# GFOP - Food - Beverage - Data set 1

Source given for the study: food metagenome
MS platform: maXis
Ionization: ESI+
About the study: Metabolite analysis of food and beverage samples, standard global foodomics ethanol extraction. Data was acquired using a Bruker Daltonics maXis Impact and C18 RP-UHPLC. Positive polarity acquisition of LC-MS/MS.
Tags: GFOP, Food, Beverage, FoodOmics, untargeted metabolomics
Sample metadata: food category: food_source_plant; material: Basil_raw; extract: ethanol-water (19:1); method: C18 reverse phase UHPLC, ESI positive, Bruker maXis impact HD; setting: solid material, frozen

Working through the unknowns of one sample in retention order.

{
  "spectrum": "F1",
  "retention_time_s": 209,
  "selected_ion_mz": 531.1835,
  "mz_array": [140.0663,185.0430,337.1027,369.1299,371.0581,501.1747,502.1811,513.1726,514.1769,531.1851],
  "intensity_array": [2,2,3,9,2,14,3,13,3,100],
  "ion": ["","C6H10NaO5+","C18H18NaO5+","C19H22NaO6+","C13H16NaO11+","C24H30NaO10+","","C25H30NaO10+","","precursor"]
}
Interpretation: [M+Na]+ of C25H32O11; a weak lead is Clemastanin A, COc1cc(C2Oc3c(OC4OC(CO)C(O)C(O)C4O)cc(CCCO)cc3C2CO)ccc1O or something close to it.
Possible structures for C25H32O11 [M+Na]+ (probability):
- Clemastanin A, COc1cc(C2Oc3c(OC4OC(CO)C(O)C(O)C4O)cc(CCCO)cc3C2CO)ccc1O: 0.06
- Massonianoside D, COc1cc(C2Oc3c(O)cc(CCCO)cc3C2CO)ccc1OC1OC(CO)C(O)C(O)C1O: 0.05
- something else: 0.89

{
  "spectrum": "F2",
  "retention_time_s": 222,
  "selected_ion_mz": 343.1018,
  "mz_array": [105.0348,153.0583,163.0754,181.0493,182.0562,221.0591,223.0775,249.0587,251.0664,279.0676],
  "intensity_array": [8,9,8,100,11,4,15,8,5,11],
  "ion": ["","","C10H11O2+","C9H9O4+","","","","","",""]
}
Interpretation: Best ion formula, uncertain: C15H19O9+.

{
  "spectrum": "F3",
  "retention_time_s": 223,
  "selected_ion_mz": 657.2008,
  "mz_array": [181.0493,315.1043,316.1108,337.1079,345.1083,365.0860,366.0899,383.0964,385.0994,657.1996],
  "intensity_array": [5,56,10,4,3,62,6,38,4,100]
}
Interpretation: Not annotated.
